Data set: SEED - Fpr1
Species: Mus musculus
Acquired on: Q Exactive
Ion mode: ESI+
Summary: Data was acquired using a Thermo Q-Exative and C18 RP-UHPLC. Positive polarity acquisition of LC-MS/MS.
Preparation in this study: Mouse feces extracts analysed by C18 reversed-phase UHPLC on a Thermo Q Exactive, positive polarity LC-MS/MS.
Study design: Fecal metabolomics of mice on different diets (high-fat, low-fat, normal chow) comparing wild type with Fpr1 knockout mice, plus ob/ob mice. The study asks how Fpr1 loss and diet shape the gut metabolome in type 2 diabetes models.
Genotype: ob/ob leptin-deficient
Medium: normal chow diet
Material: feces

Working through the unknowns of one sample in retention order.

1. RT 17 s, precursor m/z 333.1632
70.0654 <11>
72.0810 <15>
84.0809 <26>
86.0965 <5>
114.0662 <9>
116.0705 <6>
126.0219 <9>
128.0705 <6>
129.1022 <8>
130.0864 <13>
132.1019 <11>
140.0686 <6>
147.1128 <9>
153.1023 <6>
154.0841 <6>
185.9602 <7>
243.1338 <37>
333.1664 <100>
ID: Fragments with one fitting formula: 153.1023 C8H13N2O+, 147.1128 C6H15N2O2+, 132.1019 C6H14NO2+, 130.0864 C6H12NO2+, 129.1022 C6H13N2O+, 128.0705 C6H10NO2+, 116.0705 C5H10NO2+, 114.0662 C4H8N3O+, 86.0965 C5H12N+, 84.0809 C5H10N+, 72.0810 C4H10N+, 70.0654 C4H8N+. Possible markers: 84.0809 (lysine or pipecolate immonium), 70.0654 (proline immonium). Formula: undetermined. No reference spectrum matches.

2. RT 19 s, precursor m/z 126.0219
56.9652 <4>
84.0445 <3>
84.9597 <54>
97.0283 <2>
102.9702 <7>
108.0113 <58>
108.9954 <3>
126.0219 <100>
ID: Likely Taurine, NCCS(=O)(=O)O (C2H7NO3S, [M+H]+).

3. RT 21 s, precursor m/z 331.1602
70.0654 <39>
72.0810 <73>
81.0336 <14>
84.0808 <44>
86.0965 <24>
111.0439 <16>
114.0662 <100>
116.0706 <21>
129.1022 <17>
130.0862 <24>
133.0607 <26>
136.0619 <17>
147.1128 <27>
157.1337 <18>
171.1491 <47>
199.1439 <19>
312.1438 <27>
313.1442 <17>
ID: Fragments with one fitting formula: 171.1491 C9H19N2O+, 157.1337 C8H17N2O+, 147.1128 C6H15N2O2+, 136.0619 C5H6N5+, 130.0862 C6H12NO2+, 129.1022 C6H13N2O+, 116.0706 C5H10NO2+, 114.0662 C4H8N3O+, 111.0439 C6H7O2+, 86.0965 C5H12N+, 84.0808 C5H10N+, 81.0336 C5H5O+, 72.0810 C4H10N+, 70.0654 C4H8N+. Possible markers: 136.0619 (protonated adenine), 86.0965 (leucine or isoleucine immonium), 84.0808 (lysine or pipecolate immonium). Ranked ion formulas (unconfirmed): C13H23N4O6+ (92% of fragment height). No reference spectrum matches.

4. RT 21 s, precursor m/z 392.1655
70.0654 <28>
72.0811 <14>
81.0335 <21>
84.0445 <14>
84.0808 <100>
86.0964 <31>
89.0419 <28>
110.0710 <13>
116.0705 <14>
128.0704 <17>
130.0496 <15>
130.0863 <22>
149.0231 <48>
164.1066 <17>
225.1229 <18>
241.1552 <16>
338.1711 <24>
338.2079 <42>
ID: Fragments with one fitting formula: 130.0863 C6H12NO2+, 130.0496 C5H8NO3+, 128.0704 C6H10NO2+, 116.0705 C5H10NO2+, 110.0710 C5H8N3+, 86.0964 C5H12N+, 84.0808 C5H10N+, 84.0445 C4H6NO+, 81.0335 C5H5O+, 72.0811 C4H10N+, 70.0654 C4H8N+. Possible markers: 86.0964 (leucine or isoleucine immonium), 84.0808 (lysine or pipecolate immonium), 70.0654 (proline immonium). Formula: undetermined. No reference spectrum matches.

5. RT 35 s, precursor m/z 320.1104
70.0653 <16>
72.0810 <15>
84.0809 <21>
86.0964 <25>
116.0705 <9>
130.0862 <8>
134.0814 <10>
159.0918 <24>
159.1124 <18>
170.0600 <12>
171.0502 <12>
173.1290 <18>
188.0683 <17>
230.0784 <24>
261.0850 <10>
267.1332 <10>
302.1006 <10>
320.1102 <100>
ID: Likely formula C14H19NO6 ([M+Na]+, ion C14H19NNaO6+). Estimated probability 0.87.
Fragment ions: 320.1102 = C14H19NNaO6+ precursor | 302.1006 = C14H17NNaO5+ | 230.0784 = C11H13NNaO3+ | 188.0683 = C9H11NNaO2+ | 170.0600 = C11H8NO+ | 134.0814 = C5H12NO3+ | 130.0862 = C6H12NO2+ | 116.0705 = C5H10NO2+ | 86.0964 = C5H12N+ | 84.0809 = C5H10N+ | 72.0810 = C4H10N+ | 70.0653 = C4H8N+

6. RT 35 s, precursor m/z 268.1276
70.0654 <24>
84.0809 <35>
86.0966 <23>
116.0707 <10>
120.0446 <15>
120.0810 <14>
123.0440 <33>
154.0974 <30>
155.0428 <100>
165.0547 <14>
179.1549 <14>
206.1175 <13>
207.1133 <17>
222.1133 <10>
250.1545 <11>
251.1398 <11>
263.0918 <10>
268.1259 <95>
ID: Fragments with one fitting formula: 154.0974 C7H12N3O+, 123.0440 C7H7O2+, 120.0810 C8H10N+, 116.0707 C5H10NO2+, 86.0966 C5H12N+, 84.0809 C5H10N+, 70.0654 C4H8N+. Possible markers: 86.0966 (leucine or isoleucine immonium), 84.0809 (lysine or pipecolate immonium), 70.0654 (proline immonium). Formula: undetermined. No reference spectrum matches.

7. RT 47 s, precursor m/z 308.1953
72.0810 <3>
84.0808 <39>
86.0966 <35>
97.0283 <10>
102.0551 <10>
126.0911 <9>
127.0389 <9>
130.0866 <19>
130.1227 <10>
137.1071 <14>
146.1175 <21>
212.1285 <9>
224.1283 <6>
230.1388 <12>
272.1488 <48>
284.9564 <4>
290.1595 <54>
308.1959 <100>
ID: Tentative composition C16H26N3O3+. A better scan would help confirm this. Estimated probability 0.60.
Fragment ions: 308.1959 = C16H26N3O3+ precursor | 224.1283 = C12H18NO3+ | 212.1285 = C11H18NO3+ | 146.1175 = C7H16NO2+ | 137.1071 = C8H13N2+ | 130.1227 = C7H16NO+ | 130.0866 = C6H12NO2+ | 127.0389 = C6H7O3+ | 126.0911 = C7H12NO+ | 102.0551 = C4H8NO2+ | 97.0283 = C5H5O2+ | 86.0966 = C5H12N+ | 84.0808 = C5H10N+ | 72.0810 = C4H10N+

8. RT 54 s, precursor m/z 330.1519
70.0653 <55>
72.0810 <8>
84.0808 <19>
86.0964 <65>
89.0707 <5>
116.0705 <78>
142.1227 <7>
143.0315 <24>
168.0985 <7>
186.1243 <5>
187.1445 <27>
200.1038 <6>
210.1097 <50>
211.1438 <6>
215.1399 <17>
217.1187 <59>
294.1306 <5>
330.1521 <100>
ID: Likely formula C13H25NO7 ([M+Na]+, ion C13H25NNaO7+). Class: Carboxylic acids and derivatives. Another ion of the same compound would help confirm this. Estimated probability 0.87.
Fragment ions: 330.1521 = C13H25NNaO7+ precursor | 210.1097 = C9H17NNaO3+ | 168.0985 = C7H15NNaO2+ | 143.0315 = C4H8NaO4+ | 142.1227 = C8H16NO+ | 116.0705 = C5H10NO2+ | 86.0964 = C5H12N+ | 84.0808 = C5H10N+ | 72.0810 = C4H10N+ | 70.0653 = C4H8N+

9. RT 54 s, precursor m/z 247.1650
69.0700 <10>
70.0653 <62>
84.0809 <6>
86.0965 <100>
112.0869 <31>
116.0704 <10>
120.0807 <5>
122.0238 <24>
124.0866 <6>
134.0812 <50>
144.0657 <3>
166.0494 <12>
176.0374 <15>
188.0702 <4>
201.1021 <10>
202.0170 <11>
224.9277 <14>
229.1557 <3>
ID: Likely formula C11H22N2O4 ([M+H]+, ion C11H23N2O4+). Class: Carboxylic acids and derivatives. Estimated probability 0.89.
Fragment ions: 134.0812 = C5H12NO3+ | 122.0238 = C6H4NO2+ | 120.0807 = C8H10N+ | 116.0704 = C5H10NO2+ | 86.0965 = C5H12N+ | 84.0809 = C5H10N+ | 70.0653 = C4H8N+ | 69.0700 = C5H9+

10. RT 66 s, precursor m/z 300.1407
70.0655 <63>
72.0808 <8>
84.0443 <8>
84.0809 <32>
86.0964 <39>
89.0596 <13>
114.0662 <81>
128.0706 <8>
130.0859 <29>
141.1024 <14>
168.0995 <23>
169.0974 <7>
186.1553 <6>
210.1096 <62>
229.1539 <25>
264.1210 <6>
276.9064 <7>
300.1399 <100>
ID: Losses from the precursor: C5H8O4 to 168.0995. Fragments with one fitting formula: 128.0706 C6H10NO2+, 89.0596 C4H9O2+, 86.0964 C5H12N+, 84.0809 C5H10N+, 84.0443 C4H6NO+, 72.0808 C4H10N+, 70.0655 C4H8N+. Possible markers: 89.0596 (polyethylene glycol unit), 86.0964 (leucine or isoleucine immonium), 84.0809 (lysine or pipecolate immonium). Formula: undetermined. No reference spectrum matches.

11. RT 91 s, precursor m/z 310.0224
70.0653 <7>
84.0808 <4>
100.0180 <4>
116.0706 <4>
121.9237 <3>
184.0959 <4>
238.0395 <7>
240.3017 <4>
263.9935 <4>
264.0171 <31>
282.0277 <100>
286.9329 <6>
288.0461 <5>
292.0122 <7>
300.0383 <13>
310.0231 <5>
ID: Losses from the precursor: CO to 282.0277, CH2O2 to 264.0171. Fragments with one fitting formula: 70.0653 C4H8N+. Ranked ion formulas (unconfirmed): C9H12NO9S+ (59% of fragment height). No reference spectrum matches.

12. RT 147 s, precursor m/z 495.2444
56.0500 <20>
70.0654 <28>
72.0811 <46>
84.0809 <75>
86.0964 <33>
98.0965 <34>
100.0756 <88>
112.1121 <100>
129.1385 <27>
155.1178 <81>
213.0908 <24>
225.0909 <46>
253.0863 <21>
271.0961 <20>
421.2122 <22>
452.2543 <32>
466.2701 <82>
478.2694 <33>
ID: Fragments with one fitting formula: 155.1178 C8H15N2O+, 129.1385 C7H17N2+, 112.1121 C7H14N+, 100.0756 C5H10NO+, 98.0965 C6H12N+, 86.0964 C5H12N+, 84.0809 C5H10N+, 72.0811 C4H10N+, 70.0654 C4H8N+, 56.0500 C3H6N+. Possible markers: 86.0964 (leucine or isoleucine immonium), 84.0809 (lysine or pipecolate immonium), 70.0654 (proline immonium). Formula: undetermined. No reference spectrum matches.

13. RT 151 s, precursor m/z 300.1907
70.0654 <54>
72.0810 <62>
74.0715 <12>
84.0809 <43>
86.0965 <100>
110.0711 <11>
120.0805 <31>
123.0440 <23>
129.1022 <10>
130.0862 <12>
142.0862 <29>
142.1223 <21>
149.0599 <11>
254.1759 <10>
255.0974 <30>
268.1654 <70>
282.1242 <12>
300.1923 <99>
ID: Losses from the precursor: CH4O to 268.1654. Fragments with one fitting formula: 142.0862 C7H12NO2+, 130.0862 C6H12NO2+, 129.1022 C6H13N2O+, 123.0440 C7H7O2+, 120.0805 C8H10N+, 110.0711 C5H8N3+, 86.0965 C5H12N+, 84.0809 C5H10N+, 74.0715 C2H8N3+, 72.0810 C4H10N+, 70.0654 C4H8N+. Possible markers: 120.0805 (phenylalanine immonium), 86.0965 (leucine or isoleucine immonium), 84.0809 (lysine or pipecolate immonium). Ranked ion formulas (unconfirmed): C14H26N3O4+ (88% of fragment height). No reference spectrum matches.

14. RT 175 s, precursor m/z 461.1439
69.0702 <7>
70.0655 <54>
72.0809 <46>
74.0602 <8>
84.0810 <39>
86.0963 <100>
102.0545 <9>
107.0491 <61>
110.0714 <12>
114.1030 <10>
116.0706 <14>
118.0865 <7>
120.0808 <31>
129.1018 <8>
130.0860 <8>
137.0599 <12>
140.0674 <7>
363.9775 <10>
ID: Fragments with one fitting formula: 120.0808 C8H10N+, 118.0865 C5H12NO2+, 116.0706 C5H10NO2+, 110.0714 C5H8N3+, 107.0491 C7H7O+, 102.0545 C4H8NO2+, 86.0963 C5H12N+, 84.0810 C5H10N+, 74.0602 C3H8NO+, 72.0809 C4H10N+, 70.0655 C4H8N+, 69.0702 C5H9+. Possible markers: 120.0808 (phenylalanine immonium), 86.0963 (leucine or isoleucine immonium), 84.0810 (lysine or pipecolate immonium). Formula: undetermined. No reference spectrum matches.

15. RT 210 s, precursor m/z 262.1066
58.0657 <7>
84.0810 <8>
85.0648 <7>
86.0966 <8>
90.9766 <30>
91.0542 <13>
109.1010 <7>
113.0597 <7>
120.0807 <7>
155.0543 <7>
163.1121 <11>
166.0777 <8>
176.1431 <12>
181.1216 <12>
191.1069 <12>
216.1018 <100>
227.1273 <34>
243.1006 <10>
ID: Likely formula C14H15NO4 ([M+H]+, ion C14H16NO4+). A better scan would help confirm this. Estimated probability 0.82.
Fragment ions: 216.1018 = C13H14NO2+ | 191.1069 = C12H15O2+ | 163.1121 = C11H15O+ | 120.0807 = C8H10N+ | 113.0597 = C6H9O2+ | 109.1010 = C8H13+ | 91.0542 = C7H7+ | 85.0648 = C5H9O+ | 84.0810 = C5H10N+ | 58.0657 = C3H8N+
Possible structures for C14H15NO4 [M+H]+ (probability): 0.09 PB-22 N-pentanoic acid-3-carboxyindole metabolite, O=C(O)CCCCn1cc(C(=O)O)c2ccccc21 | 0.03 COC(=O)CCCn1cc(C(=O)O)c2ccccc21 (in silico) | 0.88 none of these

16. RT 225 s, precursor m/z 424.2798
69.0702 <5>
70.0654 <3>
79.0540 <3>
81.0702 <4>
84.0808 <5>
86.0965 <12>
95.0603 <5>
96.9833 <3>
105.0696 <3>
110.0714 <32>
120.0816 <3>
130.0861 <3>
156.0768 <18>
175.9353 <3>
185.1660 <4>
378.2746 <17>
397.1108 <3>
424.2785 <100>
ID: Likely formula C22H37N3O5 ([M+H]+, ion C22H38N3O5+). Class: Carboxylic acids and derivatives. Estimated probability 0.88.
Fragment ions: 424.2785 = C22H38N3O5+ precursor | 378.2746 = C21H36N3O3+ | 156.0768 = C6H10N3O2+ | 130.0861 = C6H12NO2+ | 120.0816 = C8H10N+ | 110.0714 = C5H8N3+ | 105.0696 = C8H9+ | 95.0603 = C5H7N2+ | 86.0965 = C5H12N+ | 84.0808 = C5H10N+ | 81.0702 = C6H9+ | 79.0540 = C6H7+ | 70.0654 = C4H8N+ | 69.0702 = C5H9+
Possible structures for C22H37N3O5 [M+H]+ (probability): 0.17 O=C(O)CCCCCCCCCCCCCCC(=O)NC(Cc1cnc[nH]1)C(=O)O (in silico) | 0.83 none of these

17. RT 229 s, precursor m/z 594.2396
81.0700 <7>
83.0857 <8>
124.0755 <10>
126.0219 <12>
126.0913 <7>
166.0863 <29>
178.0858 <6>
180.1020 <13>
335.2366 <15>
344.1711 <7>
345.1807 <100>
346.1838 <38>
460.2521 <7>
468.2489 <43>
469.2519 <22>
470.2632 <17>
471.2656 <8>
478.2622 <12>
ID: Tentative composition C26H44NO10S2+. Estimated probability 0.53.
Fragment ions: 460.2521 = C22H38NO9+ | 335.2366 = C24H31O+ | 180.1020 = C10H14NO2+ | 178.0858 = C10H12NO2+ | 166.0863 = C9H12NO2+ | 126.0913 = C7H12NO+ | 126.0219 = C2H8NO3S+ | 124.0755 = C7H10NO+ | 83.0857 = C6H11+ | 81.0700 = C6H9+

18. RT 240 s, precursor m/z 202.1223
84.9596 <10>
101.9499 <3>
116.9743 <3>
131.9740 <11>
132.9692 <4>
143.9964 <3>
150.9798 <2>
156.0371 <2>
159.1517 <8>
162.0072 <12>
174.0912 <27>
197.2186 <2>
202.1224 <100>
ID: Tentative composition C13H16NO+.

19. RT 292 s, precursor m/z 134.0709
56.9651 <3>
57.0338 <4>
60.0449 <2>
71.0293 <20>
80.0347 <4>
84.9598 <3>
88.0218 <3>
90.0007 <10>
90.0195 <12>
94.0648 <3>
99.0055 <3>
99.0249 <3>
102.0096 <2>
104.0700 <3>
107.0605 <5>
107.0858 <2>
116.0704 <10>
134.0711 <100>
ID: Losses from the precursor: HCN to 107.0605. Fragments with one fitting formula: 107.0605 C6H7N2+, 60.0449 C2H6NO+, 57.0338 C3H5O+. Formula: undetermined. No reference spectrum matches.

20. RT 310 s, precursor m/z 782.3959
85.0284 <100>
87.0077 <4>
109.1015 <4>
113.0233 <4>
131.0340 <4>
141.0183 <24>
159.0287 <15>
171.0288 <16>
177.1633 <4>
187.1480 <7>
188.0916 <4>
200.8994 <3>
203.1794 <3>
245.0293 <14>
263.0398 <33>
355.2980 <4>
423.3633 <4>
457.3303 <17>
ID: Likely formula C39H56O15 ([M+NH4]+, ion C39H60NO15+). Estimated probability 0.89.
Fragment ions: 457.3303 = C29H45O4+ | 263.0398 = C9H11O9+ | 245.0293 = C9H9O8+ | 187.1480 = C14H19+ | 177.1633 = C13H21+ | 171.0288 = C7H7O5+ | 159.0287 = C6H7O5+ | 141.0183 = C6H5O4+ | 131.0340 = C5H7O4+ | 113.0233 = C5H5O3+ | 85.0284 = C4H5O2+

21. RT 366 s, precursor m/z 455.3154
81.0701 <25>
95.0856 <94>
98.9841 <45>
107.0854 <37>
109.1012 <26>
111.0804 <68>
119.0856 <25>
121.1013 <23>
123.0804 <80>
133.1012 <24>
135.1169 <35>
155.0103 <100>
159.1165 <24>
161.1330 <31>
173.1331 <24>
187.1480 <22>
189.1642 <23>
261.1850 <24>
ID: The ion is C29H43O4+. Estimated probability 1.00.
Fragment ions: 261.1850 = C17H25O2+ | 189.1642 = C14H21+ | 187.1480 = C14H19+ | 173.1331 = C13H17+ | 161.1330 = C12H17+ | 159.1165 = C12H15+ | 135.1169 = C10H15+ | 133.1012 = C10H13+ | 123.0804 = C8H11O+ | 121.1013 = C9H13+ | 119.0856 = C9H11+ | 111.0804 = C7H11O+ | 109.1012 = C8H13+ | 107.0854 = C8H11+ | 95.0856 = C7H11+ | 81.0701 = C6H9+

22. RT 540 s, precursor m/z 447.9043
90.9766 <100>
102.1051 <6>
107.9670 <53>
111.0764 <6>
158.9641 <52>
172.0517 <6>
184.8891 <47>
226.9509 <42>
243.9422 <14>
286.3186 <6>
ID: Likely inorganic or metal-containing ion. Estimated probability 0.80.
